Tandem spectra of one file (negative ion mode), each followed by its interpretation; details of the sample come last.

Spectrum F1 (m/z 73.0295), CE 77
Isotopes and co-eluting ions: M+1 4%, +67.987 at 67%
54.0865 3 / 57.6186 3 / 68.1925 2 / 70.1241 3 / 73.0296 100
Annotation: Ion formula C3H5O2-; adduct and structure open. A better scan would help confirm this. RT = 19.6 min

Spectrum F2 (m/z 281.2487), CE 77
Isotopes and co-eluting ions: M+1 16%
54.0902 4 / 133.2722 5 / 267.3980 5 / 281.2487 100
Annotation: Ion formula C18H33O2-; adduct and structure open. A better scan would help confirm this. RT = 19.6 min

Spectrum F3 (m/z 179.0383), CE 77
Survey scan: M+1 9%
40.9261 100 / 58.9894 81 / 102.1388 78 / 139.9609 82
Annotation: Ion formula C6H11O4S-; adduct and structure open. A better scan would help confirm this. Some main peaks are unassigned, so the spectrum may be mixed. RT = 19.6 min

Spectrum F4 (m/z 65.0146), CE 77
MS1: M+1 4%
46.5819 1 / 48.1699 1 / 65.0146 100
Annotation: Ion formula C3HN2-; adduct and structure open. A better scan would help confirm this. RT = 19.6 min

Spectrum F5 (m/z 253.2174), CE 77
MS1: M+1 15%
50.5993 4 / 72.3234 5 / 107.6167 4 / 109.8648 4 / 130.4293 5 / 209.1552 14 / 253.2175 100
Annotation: Ion formula C16H29O2-; adduct and structure open. A better scan would help confirm this. RT = 19.6 min

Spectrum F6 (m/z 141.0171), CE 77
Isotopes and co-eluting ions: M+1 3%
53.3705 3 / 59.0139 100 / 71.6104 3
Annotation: Ion formula probably C4H6NaO4-. This ion alone may not settle the call. Confidence 0.72. RT = 19.6 min.
Peak assignments: 59.0139: C2H3O2- (C2H3NaO2 lost)

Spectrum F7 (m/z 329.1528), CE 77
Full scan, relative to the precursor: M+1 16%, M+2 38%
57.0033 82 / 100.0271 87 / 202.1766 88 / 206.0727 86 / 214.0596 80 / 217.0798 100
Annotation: Ion formula probably C17H26ClO4-. A better scan would help confirm this. Some main peaks are unassigned, so the spectrum may be mixed. RT = 19.6 min

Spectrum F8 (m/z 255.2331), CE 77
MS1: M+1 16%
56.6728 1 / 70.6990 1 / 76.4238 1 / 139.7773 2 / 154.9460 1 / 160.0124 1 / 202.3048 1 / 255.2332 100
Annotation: Ion formula C16H31O2-; adduct and structure open. A better scan would help confirm this. RT = 19.6 min

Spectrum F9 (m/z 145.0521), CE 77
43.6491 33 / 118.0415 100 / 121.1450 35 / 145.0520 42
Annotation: C7H5N4-; most likely C7H6N4 as [M-H]-. No structure assigned. A better scan would help confirm this. Confidence 0.86. RT = 19.6 min.
Peak assignments: 145.0520: C7H5N4- precursor | 118.0415: C6H4N3- (HCN lost)

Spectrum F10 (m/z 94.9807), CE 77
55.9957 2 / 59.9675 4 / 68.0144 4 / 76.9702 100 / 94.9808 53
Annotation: Ion formula CH3O3S-; adduct and structure open. A better scan would help confirm this. Confidence 0.92. RT = 19.6 min.
Peak assignments: 94.9808: CH3O3S- precursor | 76.9702: CHO2S- (H2O lost)

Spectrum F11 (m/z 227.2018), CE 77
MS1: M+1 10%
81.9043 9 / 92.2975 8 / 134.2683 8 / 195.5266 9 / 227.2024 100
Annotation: Ion formula C14H27O2-; adduct and structure open. A better scan would help confirm this. RT = 19.6 min

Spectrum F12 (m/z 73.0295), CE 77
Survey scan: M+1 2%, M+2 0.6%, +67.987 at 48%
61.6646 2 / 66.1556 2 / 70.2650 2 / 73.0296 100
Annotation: Ion formula C3H5O2-; adduct and structure open. A better scan would help confirm this. RT = 19.6 min

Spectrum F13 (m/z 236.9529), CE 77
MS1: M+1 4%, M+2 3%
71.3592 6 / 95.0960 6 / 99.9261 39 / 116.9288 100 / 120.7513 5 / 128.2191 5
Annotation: Likely inorganic or metal-containing ion. A better scan would help confirm this. Confidence 0.78. RT = 19.6 min

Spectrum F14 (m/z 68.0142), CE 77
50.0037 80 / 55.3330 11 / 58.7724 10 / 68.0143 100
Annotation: C3H2NO-; most likely C3H3NO as [M-H]-. No structure assigned. A better scan would help confirm this. Confidence 0.84. RT = 19.6 min.
Peak assignments: 68.0143: C3H2NO- precursor | 50.0037: C3N- (H2O lost)

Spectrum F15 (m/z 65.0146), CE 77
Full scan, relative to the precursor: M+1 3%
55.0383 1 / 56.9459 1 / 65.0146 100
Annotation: Ion formula C3HN2-; adduct and structure open. A better scan would help confirm this. RT = 19.6 min

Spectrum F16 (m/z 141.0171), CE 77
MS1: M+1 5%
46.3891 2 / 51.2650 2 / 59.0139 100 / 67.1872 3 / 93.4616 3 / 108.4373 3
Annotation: Ion formula probably C4H6NaO4-. This ion alone may not settle the call. Confidence 0.70. RT = 19.7 min.
Peak assignments: 59.0139: C2H3O2- (C2H3NaO2 lost)

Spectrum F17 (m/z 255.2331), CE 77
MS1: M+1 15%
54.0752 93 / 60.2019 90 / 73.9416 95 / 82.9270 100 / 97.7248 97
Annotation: Ion formula C16H31O2-; adduct and structure open. Some main peaks are unassigned, so the spectrum may be mixed. RT = 19.7 min

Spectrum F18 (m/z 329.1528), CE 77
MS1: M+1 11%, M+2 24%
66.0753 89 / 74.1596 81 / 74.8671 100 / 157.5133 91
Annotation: Ion formula probably C17H26ClO4-. A better scan would help confirm this. Some main peaks are unassigned, so the spectrum may be mixed. RT = 19.7 min

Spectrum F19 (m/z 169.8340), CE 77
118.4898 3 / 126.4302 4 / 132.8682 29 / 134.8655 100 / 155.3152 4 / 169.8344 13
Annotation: Likely inorganic or metal-containing ion. A better scan would help confirm this. Confidence 0.78. RT = 19.7 min

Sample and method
Organism or sample type: Escherichia coli
MS platform: Thermo Orbitrap Exploris 240
Material: bacterial cell pellet
Time: 2 h
Strain: clinical isolate
Dose: 4x MIC
Dataset: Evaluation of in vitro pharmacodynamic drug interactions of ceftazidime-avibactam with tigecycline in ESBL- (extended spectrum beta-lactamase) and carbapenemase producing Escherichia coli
